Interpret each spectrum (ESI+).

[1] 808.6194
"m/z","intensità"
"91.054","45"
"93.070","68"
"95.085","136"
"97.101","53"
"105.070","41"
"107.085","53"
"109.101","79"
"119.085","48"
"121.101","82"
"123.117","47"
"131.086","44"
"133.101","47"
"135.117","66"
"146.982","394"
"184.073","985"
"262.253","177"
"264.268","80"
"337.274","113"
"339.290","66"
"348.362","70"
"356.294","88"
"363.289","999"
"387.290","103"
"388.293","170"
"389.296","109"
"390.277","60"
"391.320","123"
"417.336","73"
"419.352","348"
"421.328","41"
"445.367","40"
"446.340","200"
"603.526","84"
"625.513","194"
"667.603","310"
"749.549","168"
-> Ion formula probably C47H87NO7P+. tR 61.9 min.
Peaks: 91.054 = C7H7+; 93.070 = C7H9+; 95.085 = C7H11+; 97.101 = C7H13+; 105.070 = C8H9+; 107.085 = C8H11+; 109.101 = C8H13+; 119.085 = C9H11+; 121.101 = C9H13+; 123.117 = C9H15+; 131.086 = C10H11+; 133.101 = C10H13+; 135.117 = C10H15+; 184.073 = C5H15NO4P+; 262.253 = C18H32N+; 264.268 = C18H34N+; 337.274 = C21H37O3+; 339.290 = C21H39O3+; 348.362 = C24H46N+; 356.294 = C24H38NO+; 363.289 = C23H39O3+; 387.290 = C25H39O3+; 390.277 = C20H41NO4P+; 391.320 = C25H43O3+; 417.336 = C27H45O3+; 419.352 = C27H47O3+; 445.367 = C29H49O3+; 446.340 = C24H49NO4P+; 667.603 = C45H79O3+ loss of C2H8NO4P; 749.549 = C44H78O7P+ loss of C3H9N

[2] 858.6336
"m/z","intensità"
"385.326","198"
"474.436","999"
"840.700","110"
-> The ion is C51H89NO7P+. Class: Glycerophospholipids. A better scan would help confirm this. tR 62.8 min.

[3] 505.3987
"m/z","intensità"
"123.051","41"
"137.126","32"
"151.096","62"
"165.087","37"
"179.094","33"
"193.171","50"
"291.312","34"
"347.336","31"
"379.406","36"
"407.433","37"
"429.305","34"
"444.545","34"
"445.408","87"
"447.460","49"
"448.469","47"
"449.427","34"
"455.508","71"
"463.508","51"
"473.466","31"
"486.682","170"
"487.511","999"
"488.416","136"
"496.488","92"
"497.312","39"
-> Ion formula probably C30H53N2O4+. A better scan would help confirm this. tR 63.0 min.

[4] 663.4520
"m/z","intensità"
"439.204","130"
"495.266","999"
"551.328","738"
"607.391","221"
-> Likely Tris(2,4-di-tert-butylphenyl)phosphate, CC(C)(C)c1ccc(OP(=O)(Oc2ccc(C(C)(C)C)cc2C(C)(C)C)Oc2ccc(C(C)(C)C)cc2C(C)(C)C)c(C(C)(C)C)c1 or a close isomer (C42H63O4P, [M+H]+). Class: Organic phosphoric acids and derivatives. tR 62.9 min.
Candidates for C42H63O4P [M+H]+, with the chance of each: Tris(2,4-di-tert-butylphenyl)phosphate, CC(C)(C)c1ccc(OP(=O)(Oc2ccc(C(C)(C)C)cc2C(C)(C)C)Oc2ccc(C(C)(C)C)cc2C(C)(C)C)c(C(C)(C)C)c1: 40%; tris(3,5-ditert-butylphenyl) phosphate, CC(C)(C)c1cc(OP(=O)(Oc2cc(C(C)(C)C)cc(C(C)(C)C)c2)Oc2cc(C(C)(C)C)cc(C(C)(C)C)c2)cc(C(C)(C)C)c1: 4%; none of these: 56%
Peaks: 439.204 = C26H32O4P+; 495.266 = C30H40O4P+ loss of C12H24; 551.328 = C34H48O4P+ loss of C8H16; 607.391 = C38H56O4P+ loss of C4H8

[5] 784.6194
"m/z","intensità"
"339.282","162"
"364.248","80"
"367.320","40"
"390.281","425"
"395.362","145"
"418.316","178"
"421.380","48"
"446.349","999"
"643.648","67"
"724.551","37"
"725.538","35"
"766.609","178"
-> The ion is C45H87NO7P+. A better scan would help confirm this. tR 62.9 min.

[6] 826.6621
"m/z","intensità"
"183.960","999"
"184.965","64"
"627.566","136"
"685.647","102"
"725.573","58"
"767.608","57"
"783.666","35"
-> Ion formula probably C48H93NO7P+. A better scan would help confirm this. Some main peaks are unassigned, so the spectrum may be mixed. tR 61.7 min.

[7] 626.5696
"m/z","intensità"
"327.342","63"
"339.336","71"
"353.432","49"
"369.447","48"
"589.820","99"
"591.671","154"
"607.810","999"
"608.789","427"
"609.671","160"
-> Ion formula probably C38H76NO5+. A better scan would help confirm this. tR 62.6 min.

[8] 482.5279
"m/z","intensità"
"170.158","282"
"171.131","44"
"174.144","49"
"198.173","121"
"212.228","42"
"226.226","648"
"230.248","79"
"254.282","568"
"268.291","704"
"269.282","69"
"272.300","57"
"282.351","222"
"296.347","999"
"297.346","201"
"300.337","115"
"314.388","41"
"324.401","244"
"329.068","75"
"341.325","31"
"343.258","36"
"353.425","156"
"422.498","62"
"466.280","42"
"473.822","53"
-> The ion is C32H68NO+. A better scan would help confirm this. Some main peaks are unassigned, so the spectrum may be mixed. tR 62.0 min.

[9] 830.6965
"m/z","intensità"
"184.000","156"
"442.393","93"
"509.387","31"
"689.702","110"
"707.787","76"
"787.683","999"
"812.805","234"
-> Likely formula C48H96NO7P ([M+H]+, ion C48H97NO7P+). Class: Glycerophospholipids. A better scan would help confirm this. tR 62.7 min.
Peaks: 184.000 = C3H7NO6P+

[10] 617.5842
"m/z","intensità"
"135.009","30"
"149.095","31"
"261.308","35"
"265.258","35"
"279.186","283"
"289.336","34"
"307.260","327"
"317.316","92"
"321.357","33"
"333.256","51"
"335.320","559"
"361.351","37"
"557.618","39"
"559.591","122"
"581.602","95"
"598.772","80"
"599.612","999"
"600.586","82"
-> Ion formula probably C41H77O3+. A better scan would help confirm this. Some main peaks are unassigned, so the spectrum may be mixed. tR 63.0 min.

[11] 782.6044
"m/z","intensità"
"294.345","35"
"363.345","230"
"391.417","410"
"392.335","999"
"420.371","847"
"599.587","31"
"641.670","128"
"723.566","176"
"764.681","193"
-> The ion is C45H85NO7P+. A better scan would help confirm this. tR 62.0 min.

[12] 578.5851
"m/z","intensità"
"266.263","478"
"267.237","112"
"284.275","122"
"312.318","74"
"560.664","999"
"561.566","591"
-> Ion formula probably C38H76NO2+. Some main peaks are unassigned, so the spectrum may be mixed. tR 62.1 min.

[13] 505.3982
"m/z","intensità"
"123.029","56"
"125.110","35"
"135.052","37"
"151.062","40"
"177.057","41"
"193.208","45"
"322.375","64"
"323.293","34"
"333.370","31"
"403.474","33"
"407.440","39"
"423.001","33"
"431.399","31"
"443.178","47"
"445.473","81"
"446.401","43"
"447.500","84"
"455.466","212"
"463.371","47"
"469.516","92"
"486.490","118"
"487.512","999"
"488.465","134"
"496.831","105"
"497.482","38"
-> Ion formula probably C30H53N2O4+. A better scan would help confirm this. tR 61.8 min.

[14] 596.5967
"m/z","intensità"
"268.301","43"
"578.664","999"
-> The ion is C38H78NO3+. A better scan would help confirm this. Some main peaks are unassigned, so the spectrum may be mixed. tR 62.5 min.

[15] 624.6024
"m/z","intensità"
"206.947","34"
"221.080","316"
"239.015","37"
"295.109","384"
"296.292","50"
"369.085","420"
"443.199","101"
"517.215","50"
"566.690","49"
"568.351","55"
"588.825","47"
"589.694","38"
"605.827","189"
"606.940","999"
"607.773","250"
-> Likely siloxane background ion. A better scan would help confirm this. tR 61.8 min.

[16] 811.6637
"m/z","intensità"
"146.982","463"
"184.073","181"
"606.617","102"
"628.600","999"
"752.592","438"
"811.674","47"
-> Probably SM 40:0;O2, C45H93N2O6P, as [M+Na]+. tR 62.0 min.
Peaks: 146.982 = C2H5NaO4P+; 606.617 = C40H80NO2+; 752.592 = C42H84NNaO6P+ loss of C3H9N; 811.674 = C45H93N2NaO6P+ precursor

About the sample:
Organism or sample type: Homo sapiens
Acquired on: LTQ Orbitrap Velos
Method: lipidomics, positive mode
Time: 0 hours
Treatment: icMERS-CoV infection
Material: Calu-3 2B4 cells
Dataset: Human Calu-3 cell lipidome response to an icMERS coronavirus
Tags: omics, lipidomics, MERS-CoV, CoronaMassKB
